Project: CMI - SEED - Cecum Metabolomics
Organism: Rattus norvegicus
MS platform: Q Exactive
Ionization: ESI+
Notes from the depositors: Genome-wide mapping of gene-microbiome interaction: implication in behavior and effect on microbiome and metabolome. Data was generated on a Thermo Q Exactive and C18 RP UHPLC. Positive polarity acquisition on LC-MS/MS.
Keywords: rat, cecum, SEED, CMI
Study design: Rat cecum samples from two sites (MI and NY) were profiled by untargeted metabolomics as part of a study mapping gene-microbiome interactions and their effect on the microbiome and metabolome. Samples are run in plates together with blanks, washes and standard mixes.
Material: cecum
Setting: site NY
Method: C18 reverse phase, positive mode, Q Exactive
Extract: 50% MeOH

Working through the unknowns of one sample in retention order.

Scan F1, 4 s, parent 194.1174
strong (>30%): 194.1174 [precursor] 135.0439 [C8H7O2+ (C3H9N lost)]
medium (5-30%): 58.0655 [C3H8N+ (C8H8O2 lost)]
weak (<5%): 107.0492 [C7H7O+ (C4H9NO lost)] 136.0473
Annotation: [M]+ of C11H16NO2; best candidate, uncertain: (4-carboxyphenyl)methyl-trimethylazanium, C[N+](C)(C)Cc1ccc(C(=O)O)cc1. Estimated probability 0.58.
Possible structures for C11H16NO2 [M]+ (probability): (4-carboxyphenyl)methyl-trimethylazanium, C[N+](C)(C)Cc1ccc(C(=O)O)cc1 0.58; (3-carboxyphenyl)methyl-trimethylazanium, C[N+](C)(C)Cc1cccc(C(=O)O)c1 0.06; something else 0.36

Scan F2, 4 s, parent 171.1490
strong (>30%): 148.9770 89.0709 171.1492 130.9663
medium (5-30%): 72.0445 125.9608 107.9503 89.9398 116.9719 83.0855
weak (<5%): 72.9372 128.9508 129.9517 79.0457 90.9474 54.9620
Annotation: Best ion formula, uncertain: C9H19N2O+. Some main peaks are unassigned, so the spectrum may be mixed.

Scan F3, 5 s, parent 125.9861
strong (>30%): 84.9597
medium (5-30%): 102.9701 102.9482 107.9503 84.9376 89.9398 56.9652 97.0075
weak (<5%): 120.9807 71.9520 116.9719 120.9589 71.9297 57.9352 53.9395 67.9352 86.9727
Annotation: Likely inorganic or metal-containing ion. Estimated probability 0.80.

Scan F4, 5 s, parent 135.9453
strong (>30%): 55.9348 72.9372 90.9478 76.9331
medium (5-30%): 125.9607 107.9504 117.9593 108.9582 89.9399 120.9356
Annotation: Likely inorganic or metal-containing ion. Estimated probability 0.80.

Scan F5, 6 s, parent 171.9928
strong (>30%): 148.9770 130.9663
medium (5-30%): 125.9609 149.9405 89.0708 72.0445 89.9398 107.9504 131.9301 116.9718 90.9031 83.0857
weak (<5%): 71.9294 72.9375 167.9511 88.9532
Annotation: Likely inorganic or metal-containing ion. Estimated probability 0.80.

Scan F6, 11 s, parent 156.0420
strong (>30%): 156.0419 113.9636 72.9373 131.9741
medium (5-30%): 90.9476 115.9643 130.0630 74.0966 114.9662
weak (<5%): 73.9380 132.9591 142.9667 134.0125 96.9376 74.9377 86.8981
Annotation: Likely inorganic or metal-containing ion. This scan alone may not settle the call. Estimated probability 0.78.

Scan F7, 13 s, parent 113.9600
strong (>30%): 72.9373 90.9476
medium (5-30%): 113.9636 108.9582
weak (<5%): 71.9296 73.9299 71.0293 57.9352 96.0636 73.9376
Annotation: Likely inorganic or metal-containing ion. Estimated probability 0.80.

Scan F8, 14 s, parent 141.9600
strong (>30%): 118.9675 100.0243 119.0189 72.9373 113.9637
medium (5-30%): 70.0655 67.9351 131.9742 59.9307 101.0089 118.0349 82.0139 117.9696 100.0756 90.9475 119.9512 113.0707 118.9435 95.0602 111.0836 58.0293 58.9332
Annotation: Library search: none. No confident formula.

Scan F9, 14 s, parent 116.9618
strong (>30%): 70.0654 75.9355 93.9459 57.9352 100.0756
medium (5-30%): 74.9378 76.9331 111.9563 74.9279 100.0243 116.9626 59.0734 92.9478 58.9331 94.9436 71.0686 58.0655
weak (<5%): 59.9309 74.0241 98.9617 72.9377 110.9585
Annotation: Likely inorganic or metal-containing ion. This scan alone may not settle the call. Estimated probability 0.78.

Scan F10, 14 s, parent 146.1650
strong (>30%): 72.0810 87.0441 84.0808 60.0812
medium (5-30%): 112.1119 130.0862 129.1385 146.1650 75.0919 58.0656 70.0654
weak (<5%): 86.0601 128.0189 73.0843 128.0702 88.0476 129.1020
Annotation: Likely spermidine, NCCCCNCCCN (C7H19N3, [M+H]+).

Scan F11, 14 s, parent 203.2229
strong (>30%): 129.1384 [C7H17N2+ (*CCCCNCCCN)] 112.1120 70.0654 [C4H8N+ (C6H19N3 lost)] 116.0704 88.0868 [C3H10N3+ (C7H17N lost)] 84.0808 [C5H10N+ (C5H17N3 lost)] 72.0809 [C4H10N+ (C6H17N3 lost)] 158.1288
medium (5-30%): 114.0910 130.0860 185.1647 158.0924 71.0606 [C3H7N2+ (C7H20N2 lost)] 203.2232 [precursor] 129.1018 133.0970
weak (<5%): 115.0867 186.0581 58.0655 [C3H8N+ (C7H19N3 lost)] 115.0946 186.0761 172.1086
Annotation: Likely Spermine, NCCCNCCCCNCCCN (C10H26N4, [M+H]+). Class: Organonitrogen compounds. Estimated probability 0.83.
Possible structures for C10H26N4 [M+H]+ (probability): Spermine, NCCCNCCCCNCCCN 0.83; something else 0.17

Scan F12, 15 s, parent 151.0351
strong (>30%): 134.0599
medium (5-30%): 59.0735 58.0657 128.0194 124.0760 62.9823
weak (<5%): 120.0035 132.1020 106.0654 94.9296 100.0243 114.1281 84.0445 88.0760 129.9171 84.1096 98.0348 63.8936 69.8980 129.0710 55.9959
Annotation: Likely magnesium adduct ion: MgC5H7N2O2+. This scan alone may not settle the call. Estimated probability 0.77.

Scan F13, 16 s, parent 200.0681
strong (>30%): 62.9821 84.0808 [C5H10N+ (C2H5KO3 lost)] 128.1067 142.0863 [C7H12NO2+ (H3KO lost)] 129.1020 154.0861 100.0757 [C5H10NO+ (C2H5KO2 lost)] 70.0654 [C4H8N+ (C3H7KO3 lost)] 140.9947 [C4H6KO3+ (C3H9N lost)]
medium (5-30%): 86.0966 [C5H12N+ (C2H3KO3 lost)] 200.0685 [precursor] 182.0935 74.0965 [C4H12N+ (C3H3KO3 lost)] 72.0809 [C4H10N+ (C3H5KO3 lost)] 110.0708 139.0562 154.0972 84.0443 [C4H6NO+ (C3H9KO2 lost)] 141.1028 139.0870 60.0448 [C2H6NO+ (C5H9KO2 lost)] 112.0754 [C6H10NO+ (CH5KO2 lost)]
Annotation: C7H15KNO3+; most likely C7H15NO3 as [M+K]+. No structure assigned. This ion alone may not settle the call. Estimated probability 0.77.

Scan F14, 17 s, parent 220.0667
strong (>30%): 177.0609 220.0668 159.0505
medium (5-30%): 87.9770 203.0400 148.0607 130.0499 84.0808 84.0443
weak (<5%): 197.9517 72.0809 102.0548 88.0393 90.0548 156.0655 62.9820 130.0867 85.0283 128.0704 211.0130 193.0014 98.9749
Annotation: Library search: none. No confident formula. Neutral losses: NH3 to 203.0400, HNCO to 177.0609.

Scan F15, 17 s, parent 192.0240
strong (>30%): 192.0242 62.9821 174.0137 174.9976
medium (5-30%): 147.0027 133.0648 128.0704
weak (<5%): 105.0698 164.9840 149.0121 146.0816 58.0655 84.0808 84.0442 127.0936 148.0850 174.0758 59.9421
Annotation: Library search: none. No confident formula. Neutral losses: NH3 to 174.9976, H2O to 174.0137, CH3NO to 147.0027, C5H7NO3 to 62.9821.

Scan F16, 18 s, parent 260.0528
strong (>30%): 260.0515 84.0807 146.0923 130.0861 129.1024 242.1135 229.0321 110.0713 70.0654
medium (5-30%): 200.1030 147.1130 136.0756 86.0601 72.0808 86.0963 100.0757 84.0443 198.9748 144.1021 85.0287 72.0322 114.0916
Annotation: The ion is C11H11NNaO5+. This ion alone may not settle the call.

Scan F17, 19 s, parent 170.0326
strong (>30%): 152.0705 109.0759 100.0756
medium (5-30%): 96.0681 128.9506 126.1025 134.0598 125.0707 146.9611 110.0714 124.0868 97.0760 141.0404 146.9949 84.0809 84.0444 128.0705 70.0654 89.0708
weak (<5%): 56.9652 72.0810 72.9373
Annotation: Likely inorganic or metal-containing ion. This scan alone may not settle the call. Estimated probability 0.78.

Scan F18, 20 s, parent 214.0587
strong (>30%): 168.1018 70.0654 [C4H8N+ (C2H5KN2O3 lost)] 72.0810 [C4H10N+ (C2H3KN2O3 lost)]
medium (5-30%): 110.0710 [C5H8N3+ (CH5KO3 lost)] 150.0911 84.0809 [C5H10N+ (CH3KN2O3 lost)] 196.0964 168.0650 88.0761 [C4H10NO+ (C2H3KN2O2 lost)] 84.9597 114.8918 95.0603 [C5H7N2+ (CH6KNO3 lost)] 79.9493 112.8923 54.0092
Annotation: Best ion formula, uncertain: C6H13KN3O3+. This scan alone may not settle the call. Estimated probability 0.77.
Possible structures for C6H13N3O3 [M+K]+ (probability): Citrulline, NC(=O)NCCCC(N)C(=O)O 0.14; something else 0.86

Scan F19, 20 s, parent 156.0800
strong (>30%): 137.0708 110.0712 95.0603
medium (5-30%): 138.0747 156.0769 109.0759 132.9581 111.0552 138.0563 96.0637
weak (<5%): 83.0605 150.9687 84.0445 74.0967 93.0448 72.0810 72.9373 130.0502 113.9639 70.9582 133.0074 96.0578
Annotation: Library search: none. No confident formula.

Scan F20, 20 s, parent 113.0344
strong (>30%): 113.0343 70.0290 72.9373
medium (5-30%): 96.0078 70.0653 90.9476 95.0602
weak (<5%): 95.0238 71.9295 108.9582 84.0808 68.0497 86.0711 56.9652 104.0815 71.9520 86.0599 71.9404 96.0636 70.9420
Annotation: Likely Uracil, O=c1cc[nH]c(=O)[nH]1 (C4H4N2O2, [M+H]+).

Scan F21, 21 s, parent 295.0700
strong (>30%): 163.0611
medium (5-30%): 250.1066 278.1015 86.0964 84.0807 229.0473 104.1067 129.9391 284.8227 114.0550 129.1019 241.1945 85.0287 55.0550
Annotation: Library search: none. Formula candidates: C8H15N4O6S+, score 0.30; C11H12ClN6O2+, score 0.13. Small ions: 129.1019 C6H13N2O+, 114.0550 C5H8NO2+, 104.1067 C5H14NO+, 86.0964 C5H12N+, 85.0287 C4H5O2+, 84.0807 C5H10N+.

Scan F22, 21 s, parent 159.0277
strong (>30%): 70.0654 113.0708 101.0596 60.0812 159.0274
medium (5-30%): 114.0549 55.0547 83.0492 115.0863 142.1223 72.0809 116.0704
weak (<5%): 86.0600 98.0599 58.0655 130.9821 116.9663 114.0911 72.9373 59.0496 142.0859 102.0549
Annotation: Best ion formula, uncertain: C5H4N4NaO+. Possibly formed in the source. Some main peaks are unassigned, so the spectrum may be mixed.
